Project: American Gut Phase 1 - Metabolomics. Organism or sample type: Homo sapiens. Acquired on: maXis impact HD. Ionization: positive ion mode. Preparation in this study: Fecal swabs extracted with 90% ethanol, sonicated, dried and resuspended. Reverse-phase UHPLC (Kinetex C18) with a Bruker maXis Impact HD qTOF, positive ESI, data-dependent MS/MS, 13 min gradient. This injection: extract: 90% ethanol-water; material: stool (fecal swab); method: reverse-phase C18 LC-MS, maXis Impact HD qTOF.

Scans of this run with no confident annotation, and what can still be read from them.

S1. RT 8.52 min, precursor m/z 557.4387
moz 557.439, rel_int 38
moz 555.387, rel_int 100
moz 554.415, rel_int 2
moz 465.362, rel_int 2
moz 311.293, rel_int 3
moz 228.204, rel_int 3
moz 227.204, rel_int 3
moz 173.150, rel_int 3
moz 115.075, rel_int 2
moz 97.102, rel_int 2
Ion formula probably C30H62NaO7+. Another ion of the same compound would help confirm this. Some main peaks are unassigned, so the spectrum may be mixed.

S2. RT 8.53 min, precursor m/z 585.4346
moz 585.434, rel_int 100, assignment C31H62NaO8+ (precursor)
moz 583.421, rel_int 5
moz 582.401, rel_int 5
moz 312.303, rel_int 3
moz 283.257, rel_int 2
moz 227.201, rel_int 21, assignment C14H27O2+
moz 215.131, rel_int 4
moz 137.133, rel_int 3, assignment C10H17+
moz 117.091, rel_int 4, assignment C6H13O2+
moz 109.102, rel_int 2, assignment C8H13+
Ion formula probably C31H62NaO8+. This scan alone may not settle the call. (p = 0.79)

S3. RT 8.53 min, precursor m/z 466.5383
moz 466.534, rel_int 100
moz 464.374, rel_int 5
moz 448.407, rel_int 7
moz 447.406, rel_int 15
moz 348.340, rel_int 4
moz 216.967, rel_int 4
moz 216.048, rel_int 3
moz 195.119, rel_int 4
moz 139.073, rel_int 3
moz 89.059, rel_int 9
Small ions: 89.059 C4H9O2+. Possible markers: 89.059 (polyethylene glycol unit). Formula: undetermined. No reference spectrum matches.

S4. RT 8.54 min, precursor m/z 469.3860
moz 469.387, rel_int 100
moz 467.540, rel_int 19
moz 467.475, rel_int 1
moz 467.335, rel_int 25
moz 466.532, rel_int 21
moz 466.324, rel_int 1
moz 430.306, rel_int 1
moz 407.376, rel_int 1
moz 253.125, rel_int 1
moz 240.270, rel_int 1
Ion formula probably C26H54NaO5+. Another ion of the same compound would help confirm this.

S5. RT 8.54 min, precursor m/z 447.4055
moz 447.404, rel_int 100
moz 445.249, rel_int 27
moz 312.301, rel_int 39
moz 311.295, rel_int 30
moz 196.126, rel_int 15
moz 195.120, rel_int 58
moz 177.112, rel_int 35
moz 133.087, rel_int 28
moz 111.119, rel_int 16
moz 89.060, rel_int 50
Ion formula probably C26H55O5+. This scan alone may not settle the call.

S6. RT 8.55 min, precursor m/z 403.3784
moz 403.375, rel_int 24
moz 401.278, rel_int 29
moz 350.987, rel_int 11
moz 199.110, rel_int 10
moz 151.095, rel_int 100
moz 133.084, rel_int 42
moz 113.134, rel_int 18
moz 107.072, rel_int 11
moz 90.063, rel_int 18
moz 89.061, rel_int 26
Ion C24H51O4+, likely [M+H]+ of C24H50O4; structure open.

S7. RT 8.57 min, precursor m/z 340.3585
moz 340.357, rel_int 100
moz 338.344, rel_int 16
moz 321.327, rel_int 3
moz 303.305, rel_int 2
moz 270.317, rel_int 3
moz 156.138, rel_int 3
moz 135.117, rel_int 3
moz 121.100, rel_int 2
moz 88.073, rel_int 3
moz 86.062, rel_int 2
Ion formula C22H46NO+; adduct and structure open. This scan alone may not settle the call.

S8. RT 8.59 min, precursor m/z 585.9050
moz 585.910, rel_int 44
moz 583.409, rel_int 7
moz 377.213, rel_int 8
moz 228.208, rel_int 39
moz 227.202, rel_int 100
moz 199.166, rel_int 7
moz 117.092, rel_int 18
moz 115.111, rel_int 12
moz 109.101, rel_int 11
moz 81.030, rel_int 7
Small ions: 117.092 C6H13O2+, 109.101 C8H13+. Formula: undetermined. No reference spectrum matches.
